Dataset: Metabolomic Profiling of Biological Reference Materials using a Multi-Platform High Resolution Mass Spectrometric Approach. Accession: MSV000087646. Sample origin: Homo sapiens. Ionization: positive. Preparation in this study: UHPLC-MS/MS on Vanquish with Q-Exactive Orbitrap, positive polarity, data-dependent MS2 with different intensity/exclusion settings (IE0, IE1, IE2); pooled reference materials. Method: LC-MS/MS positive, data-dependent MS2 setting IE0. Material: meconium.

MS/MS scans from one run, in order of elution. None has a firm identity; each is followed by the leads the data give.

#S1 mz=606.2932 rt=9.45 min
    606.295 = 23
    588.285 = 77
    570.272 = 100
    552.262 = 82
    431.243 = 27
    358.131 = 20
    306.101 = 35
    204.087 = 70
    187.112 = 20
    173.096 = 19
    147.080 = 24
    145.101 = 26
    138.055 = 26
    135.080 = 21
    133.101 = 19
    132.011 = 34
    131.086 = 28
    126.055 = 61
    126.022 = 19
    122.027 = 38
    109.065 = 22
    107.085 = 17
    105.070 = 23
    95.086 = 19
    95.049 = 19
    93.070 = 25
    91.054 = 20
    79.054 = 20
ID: Likely formula C28H47NO11S ([M+H]+, ion C28H48NO11S+). Confidence 0.75.
Peak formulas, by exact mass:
  79.054 C6H7+
  91.054 C7H7+
  93.070 C7H9+
  95.049 C6H7O+
  95.086 C7H11+
  105.070 C8H9+
  107.085 C8H11+
  109.065 C7H9O+
  122.027 C3H8NO2S+
  126.022 C2H8NO3S+
  126.055 C6H8NO2+
  131.086 C10H11+
  132.011 C4H6NO2S+
  133.101 C10H13+
  135.080 C9H11O+
  138.055 C7H8NO2+
  145.101 C11H13+
  147.080 C10H11O+
  173.096 C12H13O+
  187.112 C13H15O+
  204.087 C8H14NO5+
  306.101 C12H20NO6S+
  358.131 C16H24NO6S+
  431.243 C25H35O6+
  552.262 C28H42NO8S+ (loss of 3 H2O)
  570.272 C28H44NO9S+ (loss of 2 H2O)
  588.285 C28H46NO10S+ (loss of H2O)
  606.295 precursor

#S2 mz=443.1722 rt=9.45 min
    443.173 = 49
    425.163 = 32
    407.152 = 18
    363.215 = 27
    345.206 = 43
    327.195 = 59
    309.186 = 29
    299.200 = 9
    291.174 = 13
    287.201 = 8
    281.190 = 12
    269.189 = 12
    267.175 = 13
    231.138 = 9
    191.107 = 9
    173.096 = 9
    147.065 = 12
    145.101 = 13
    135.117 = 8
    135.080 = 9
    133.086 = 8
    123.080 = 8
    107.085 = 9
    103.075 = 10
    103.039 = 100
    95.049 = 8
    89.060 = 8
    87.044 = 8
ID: Neutral losses: H2O to 425.163, 2 H2O to 407.152, SO3 to 363.215. Small ions: 147.065 C6H11O4+, 145.101 C11H13+, 135.117 C10H15+, 135.080 C9H11O+, 133.086 C6H13O3+, 123.080 C8H11O+, 107.085 C8H11+, 103.075 C5H11O2+, 103.039 C4H7O3+, 95.049 C6H7O+, 89.060 C4H9O2+, 87.044 C4H7O2+.

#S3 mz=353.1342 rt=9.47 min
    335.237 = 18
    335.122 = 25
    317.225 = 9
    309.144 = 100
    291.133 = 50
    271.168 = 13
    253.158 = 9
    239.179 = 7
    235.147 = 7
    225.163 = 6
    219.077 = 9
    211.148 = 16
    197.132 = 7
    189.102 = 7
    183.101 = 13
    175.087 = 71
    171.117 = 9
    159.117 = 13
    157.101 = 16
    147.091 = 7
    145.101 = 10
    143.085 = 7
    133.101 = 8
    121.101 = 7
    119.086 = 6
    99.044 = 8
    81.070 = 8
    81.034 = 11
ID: Ion formula probably C16H21N2O7+. Confidence 0.79.
Candidates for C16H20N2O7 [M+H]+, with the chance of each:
  Cc1cc2nc(C(=O)O)c(=O)n(CC(O)C(O)C(O)CO)c2cc1C 20%
  not listed 80%
Peak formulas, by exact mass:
  81.034 C5H5O+
  81.070 C6H9+
  99.044 C5H7O2+
  119.086 C9H11+
  121.101 C9H13+
  133.101 C10H13+
  143.085 C11H11+
  145.101 C11H13+
  147.091 C9H11N2+
  157.101 C12H13+
  159.117 C12H15+
  171.117 C13H15+
  175.087 C10H11N2O+
  183.101 C10H15O3+
  189.102 C11H13N2O+
  197.132 C15H17+
  219.077 C11H11N2O3+
  291.133 C15H19N2O4+ (loss of CH2O3)
  309.144 C15H21N2O5+ (loss of CO2)

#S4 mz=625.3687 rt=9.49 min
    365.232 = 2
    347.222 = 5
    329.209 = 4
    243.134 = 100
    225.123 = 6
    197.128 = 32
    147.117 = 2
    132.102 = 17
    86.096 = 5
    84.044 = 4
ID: Likely formula C15H27NO5 ([2M+Na]+, ion C30H54N2NaO10+). Another ion of the same compound would help confirm this. Confidence 0.75.
Peak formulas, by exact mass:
  84.044 C4H6NO+
  86.096 C5H12N+
  132.102 C6H14NO2+
  197.128 C10H17N2O2+
  225.123 C11H17N2O3+
  243.134 C11H19N2O4+
  329.209 C19H30NaO3+
  347.222 C21H31O4+

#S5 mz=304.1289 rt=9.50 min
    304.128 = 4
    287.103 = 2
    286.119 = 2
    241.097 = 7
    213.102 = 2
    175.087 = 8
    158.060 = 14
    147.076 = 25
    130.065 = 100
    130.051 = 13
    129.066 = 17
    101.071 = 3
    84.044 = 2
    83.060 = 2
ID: Likely indol-3-ylacetylglutamine, NC(=O)CCC(NC(=O)Cc1c[nH]c2ccccc12)C(=O)O (C15H17N3O4, [M+H]+). Class: Carboxylic acids and derivatives. Confidence 0.72.
Candidates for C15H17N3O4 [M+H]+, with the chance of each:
  indol-3-ylacetylglutamine, NC(=O)CCC(NC(=O)Cc1c[nH]c2ccccc12)C(=O)O 72%
  not listed 28%
Peak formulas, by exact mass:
  129.066 C5H9N2O2+
  130.051 C5H8NO3+
  130.065 C9H8N+ indolylmethyl (quinolinium)
  147.076 C5H11N2O3+
  158.060 C10H8NO+
  175.087 C10H11N2O+
  241.097 C14H13N2O2+ (loss of CH5NO2)
  304.128 precursor

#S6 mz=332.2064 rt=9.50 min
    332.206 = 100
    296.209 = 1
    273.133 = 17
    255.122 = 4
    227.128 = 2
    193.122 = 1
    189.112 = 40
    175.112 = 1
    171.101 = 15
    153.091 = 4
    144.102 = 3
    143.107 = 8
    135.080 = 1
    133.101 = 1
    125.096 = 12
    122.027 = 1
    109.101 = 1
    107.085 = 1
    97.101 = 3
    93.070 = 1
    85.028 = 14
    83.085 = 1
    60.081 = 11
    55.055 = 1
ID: Likely the lipid CAR 9:1;O2 (C16H29NO6, [M+H]+). Confidence 0.81.
Peak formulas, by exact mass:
  60.081 C3H10N+
  85.028 C4H5O2+
  97.101 C7H13+
  125.096 C8H13O+
  143.107 C8H15O2+
  144.102 C7H14NO2+
  153.091 C9H13O2+
  171.101 C9H15O3+
  189.112 C9H17O4+
  227.128 C12H19O4+
  255.122 C13H19O5+ (loss of C3H11NO)
  273.133 C13H21O6+ (loss of C3H9N)
  332.206 precursor

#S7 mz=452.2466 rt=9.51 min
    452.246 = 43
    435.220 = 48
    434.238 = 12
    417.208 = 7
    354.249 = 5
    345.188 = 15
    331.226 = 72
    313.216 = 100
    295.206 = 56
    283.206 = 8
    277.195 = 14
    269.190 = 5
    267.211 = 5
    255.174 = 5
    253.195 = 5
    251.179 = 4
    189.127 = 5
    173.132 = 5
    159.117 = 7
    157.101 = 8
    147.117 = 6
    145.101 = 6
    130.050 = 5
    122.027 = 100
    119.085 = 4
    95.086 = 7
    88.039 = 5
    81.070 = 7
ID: Likely formula C24H37NO5S ([M+H]+, ion C24H38NO5S+). Confidence 0.75.
Candidates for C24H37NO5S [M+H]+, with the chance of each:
  CC12CCC(O)CC1=CCC1C2CCC2(C)C1CC(SCC(N)C(=O)O)C2C(=O)CO (in silico) 10%
  not listed 90%
Peak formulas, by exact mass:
  81.070 C6H9+
  88.039 C3H6NO2+
  95.086 C7H11+
  119.085 C9H11+
  122.027 C3H8NO2S+
  130.050 C5H8NO3+
  145.101 C11H13+
  147.117 C11H15+
  157.101 C12H13+
  159.117 C12H15+
  173.132 C13H17+
  189.127 C13H17O+
  251.179 C19H23+
  253.195 C19H25+
  255.174 C18H23O+
  267.211 C20H27+
  269.190 C19H25O+
  277.195 C21H25+
  283.206 C20H27O+
  295.206 C21H27O+
  313.216 C21H29O2+
  331.226 C21H31O3+
  345.188 C21H29O2S+
  417.208 C24H33O4S+ (loss of H2O + NH3)
  435.220 C24H35O5S+ (loss of NH3)
  452.246 precursor

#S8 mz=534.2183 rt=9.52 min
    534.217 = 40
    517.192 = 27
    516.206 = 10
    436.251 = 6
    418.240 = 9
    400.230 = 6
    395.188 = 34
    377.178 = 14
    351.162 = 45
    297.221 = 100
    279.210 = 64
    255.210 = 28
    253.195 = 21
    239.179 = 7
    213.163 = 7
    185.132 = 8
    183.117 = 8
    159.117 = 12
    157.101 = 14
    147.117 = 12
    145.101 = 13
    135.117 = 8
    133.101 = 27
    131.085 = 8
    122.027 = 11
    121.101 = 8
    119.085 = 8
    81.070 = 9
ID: Neutral losses: NH3 to 517.192. Small ions: 159.117 C12H15+, 157.101 C12H13+, 147.117 C11H15+, 145.101 C11H13+, 135.117 C10H15+, 133.101 C10H13+, 131.085 C10H11+, 121.101 C9H13+, 119.085 C9H11+, 81.070 C6H9+. Ranked ion formulas (unconfirmed): C27H37ClN3O4S+, score 0.21.

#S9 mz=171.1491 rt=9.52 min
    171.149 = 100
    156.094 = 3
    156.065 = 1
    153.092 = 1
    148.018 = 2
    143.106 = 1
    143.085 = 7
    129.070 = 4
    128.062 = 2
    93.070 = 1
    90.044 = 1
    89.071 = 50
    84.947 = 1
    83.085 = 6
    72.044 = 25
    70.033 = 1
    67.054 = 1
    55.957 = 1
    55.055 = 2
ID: Likely formula C9H18N2O ([M+H]+, ion C9H19N2O+). Confidence 0.90.
Candidates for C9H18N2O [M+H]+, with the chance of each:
  3-Cyclohexyl-1,1-dimethylurea, CN(C)C(=O)NC1CCCCC1 36%
  not listed 64%
Peak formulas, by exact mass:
  72.044 C3H6NO+ (loss of C6H13N)
  83.085 C6H11+ (loss of C3H8N2O)
  89.071 C3H9N2O+ (loss of C6H10)
  171.149 precursor

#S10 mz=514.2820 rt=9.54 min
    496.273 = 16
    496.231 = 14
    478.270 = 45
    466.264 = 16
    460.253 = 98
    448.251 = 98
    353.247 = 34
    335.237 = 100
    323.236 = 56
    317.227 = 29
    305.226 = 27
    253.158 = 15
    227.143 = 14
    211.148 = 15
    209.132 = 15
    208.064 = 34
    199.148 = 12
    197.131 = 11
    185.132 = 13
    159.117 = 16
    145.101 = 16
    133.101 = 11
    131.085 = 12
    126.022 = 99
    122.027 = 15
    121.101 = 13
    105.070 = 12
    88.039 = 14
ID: Likely formula C26H43NO7S ([M+H]+, ion C26H44NO7S+). Class: Steroids and steroid derivatives. A better scan would help confirm this. Confidence 0.86.
Candidates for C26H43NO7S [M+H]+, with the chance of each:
  7-oxo-taurodeoxycholate, CC(CCC(=O)NCCS(=O)(=O)O)C1CCC2C3C(=O)CC4CC(O)CCC4(C)C3CC(O)C12C 43%
  not listed 57%
Peak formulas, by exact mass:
  88.039 C3H6NO2+
  105.070 C8H9+
  121.101 C9H13+
  122.027 C3H8NO2S+
  126.022 C2H8NO3S+
  131.085 C10H11+
  133.101 C10H13+
  145.101 C11H13+
  159.117 C12H15+
  185.132 C14H17+
  199.148 C15H19+
  208.064 C7H14NO4S+
  209.132 C16H17+
  211.148 C16H19+
  227.143 C16H19O+
  253.158 C18H21O+
  305.226 C23H29+
  317.227 C24H29+
  323.236 C23H31O+
  335.237 C24H31O+
  353.247 C24H33O2+
  448.251 C25H38NO4S+ (loss of CH6O3)
  460.253 C26H38NO4S+ (loss of 3 H2O)
  466.264 C25H40NO5S+ (loss of CH4O2)
  496.273 C26H42NO6S+ (loss of H2O)

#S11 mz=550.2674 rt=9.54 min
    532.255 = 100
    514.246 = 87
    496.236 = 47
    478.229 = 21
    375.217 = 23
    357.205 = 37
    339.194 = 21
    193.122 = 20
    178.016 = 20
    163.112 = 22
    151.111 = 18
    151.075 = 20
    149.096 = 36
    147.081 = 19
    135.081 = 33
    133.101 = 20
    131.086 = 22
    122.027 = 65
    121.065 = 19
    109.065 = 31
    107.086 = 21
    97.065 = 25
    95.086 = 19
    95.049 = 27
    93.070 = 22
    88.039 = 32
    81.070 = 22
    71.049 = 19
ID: Neutral losses: 2 H2O to 514.246, 3 H2O to 496.236. Small ions: 163.112 C11H15O+, 151.111 C10H15O+, 149.096 C10H13O+, 135.081 C9H11O+, 133.101 C10H13+, 131.086 C10H11+, 121.065 C8H9O+, 109.065 C7H9O+, 107.086 C8H11+, 97.065 C6H9O+, 95.086 C7H11+, 95.049 C6H7O+, 93.070 C7H9+, 88.039 C3H6NO2+, 81.070 C6H9+, 71.049 C4H7O+. Ranked ion formulas (unconfirmed): C25H44NO10S+, score 0.49.

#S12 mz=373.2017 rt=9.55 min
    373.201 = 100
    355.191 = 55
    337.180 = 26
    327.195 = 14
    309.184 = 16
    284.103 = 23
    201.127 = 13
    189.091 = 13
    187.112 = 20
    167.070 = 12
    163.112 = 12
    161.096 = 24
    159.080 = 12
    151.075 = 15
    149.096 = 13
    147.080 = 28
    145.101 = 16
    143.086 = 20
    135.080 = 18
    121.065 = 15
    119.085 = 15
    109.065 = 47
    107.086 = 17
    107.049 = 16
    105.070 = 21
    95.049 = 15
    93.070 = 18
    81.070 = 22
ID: Ion formula probably C22H29O5+. Confidence 0.84.
Candidates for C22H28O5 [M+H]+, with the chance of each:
  meprednisone, CC1CC2C3CCC4=CC(=O)C=CC4(C)C3C(=O)CC2(C)C1(O)C(=O)CO 10%
  not listed 90%
Peak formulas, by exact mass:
  81.070 C6H9+
  93.070 C7H9+
  95.049 C6H7O+
  105.070 C8H9+
  107.049 C7H7O+
  107.086 C8H11+
  109.065 C7H9O+
  119.085 C9H11+
  121.065 C8H9O+
  135.080 C9H11O+
  143.086 C11H11+
  145.101 C11H13+
  147.080 C10H11O+
  149.096 C10H13O+
  151.075 C9H11O2+
  159.080 C11H11O+
  161.096 C11H13O+
  163.112 C11H15O+
  167.070 C9H11O3+
  187.112 C13H15O+
  189.091 C12H13O2+
  201.127 C14H17O+
  284.103 C17H16O4+•
  309.184 C21H25O2+ (loss of CH2O2 + H2O)
  327.195 C21H27O3+ (loss of CH2O2)
  337.180 C22H25O3+ (loss of 2 H2O)
  355.191 C22H27O4+ (loss of H2O)
  373.201 precursor

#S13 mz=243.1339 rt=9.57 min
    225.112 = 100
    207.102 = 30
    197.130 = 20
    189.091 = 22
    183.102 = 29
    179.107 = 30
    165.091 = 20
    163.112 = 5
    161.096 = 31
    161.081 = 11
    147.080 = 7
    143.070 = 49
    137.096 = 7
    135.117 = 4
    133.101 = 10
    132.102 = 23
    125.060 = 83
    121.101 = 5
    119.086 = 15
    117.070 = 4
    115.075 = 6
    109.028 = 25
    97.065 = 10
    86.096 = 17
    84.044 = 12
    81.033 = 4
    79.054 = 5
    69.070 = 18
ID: Likely formula C11H18N2O4 ([M+H]+, ion C11H19N2O4+). Confidence 0.77.
Peak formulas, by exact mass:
  69.070 C5H9+
  79.054 C6H7+
  81.033 C5H5O+
  84.044 C4H6NO+
  86.096 C5H12N+
  97.065 C6H9O+
  109.028 C6H5O2+
  115.075 C6H11O2+
  119.086 C9H11+
  121.101 C9H13+
  125.060 C7H9O2+
  132.102 C6H14NO2+
  133.101 C10H13+
  135.117 C10H15+
  137.096 C9H13O+
  143.070 C7H11O3+
  147.080 C10H11O+ (loss of CH8N2O3)
  161.081 C7H13O4+ (loss of C4H6N2)
  165.091 C10H13O2+ (loss of CH6N2O2)
  183.102 C10H15O3+ (loss of CH4N2O)

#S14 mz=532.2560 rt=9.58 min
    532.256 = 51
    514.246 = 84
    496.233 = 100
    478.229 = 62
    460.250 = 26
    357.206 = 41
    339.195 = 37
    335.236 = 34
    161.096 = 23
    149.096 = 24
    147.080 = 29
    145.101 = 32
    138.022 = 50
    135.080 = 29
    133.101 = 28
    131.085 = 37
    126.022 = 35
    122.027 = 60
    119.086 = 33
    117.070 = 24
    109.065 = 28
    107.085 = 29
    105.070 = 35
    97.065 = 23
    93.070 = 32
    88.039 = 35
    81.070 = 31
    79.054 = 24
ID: Likely formula C25H41NO9S ([M+H]+, ion C25H42NO9S+). Confidence 0.77.
Peak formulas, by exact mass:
  79.054 C6H7+
  81.070 C6H9+
  88.039 C3H6NO2+
  93.070 C7H9+
  97.065 C6H9O+
  105.070 C8H9+
  107.085 C8H11+
  109.065 C7H9O+
  117.070 C9H9+
  119.086 C9H11+
  122.027 C3H8NO2S+
  126.022 C2H8NO3S+
  131.085 C10H11+
  133.101 C10H13+
  135.080 C9H11O+
  138.022 C3H8NO3S+
  145.101 C11H13+
  147.080 C10H11O+
  149.096 C10H13O+
  161.096 C11H13O+
  335.236 C24H31O+
  339.195 C22H27O3+
  357.206 C22H29O4+
  460.250 C23H40O7S+•
  514.246 C25H40NO8S+ (loss of H2O)
  532.256 precursor

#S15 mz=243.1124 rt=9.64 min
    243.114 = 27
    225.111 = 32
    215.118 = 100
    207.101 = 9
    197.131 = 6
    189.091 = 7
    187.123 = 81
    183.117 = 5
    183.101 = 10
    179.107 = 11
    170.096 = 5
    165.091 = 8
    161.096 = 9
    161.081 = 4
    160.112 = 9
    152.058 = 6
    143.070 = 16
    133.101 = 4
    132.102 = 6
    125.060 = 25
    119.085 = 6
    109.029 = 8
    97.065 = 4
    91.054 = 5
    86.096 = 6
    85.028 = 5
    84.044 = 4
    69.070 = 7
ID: Ion formula probably C14H15N2O2+. This spectrum alone may not be enough to confirm it. Confidence 0.69.
Candidates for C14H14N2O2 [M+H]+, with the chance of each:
  O=C1NC(=Cc2ccccc2)C(=O)N2CCCC12 30%
  not listed 70%
Peak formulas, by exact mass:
  69.070 C5H9+
  85.028 C4H5O2+
  91.054 C7H7+
  109.029 C6H5O2+
  119.085 C9H11+
  125.060 C7H9O2+
  133.101 C10H13+
  160.112 C11H14N+ (loss of C3HNO2)
  161.096 C11H13O+ (loss of C3H2N2O)
  165.091 C10H13O2+ (loss of C4H2N2)
  170.096 C12H12N+ (loss of C2H3NO2)
  187.123 C12H15N2+ (loss of C2O2)
  189.091 C12H13O2+ (loss of C2H2N2)
  215.118 C13H15N2O+ (loss of CO)
  243.114 precursor
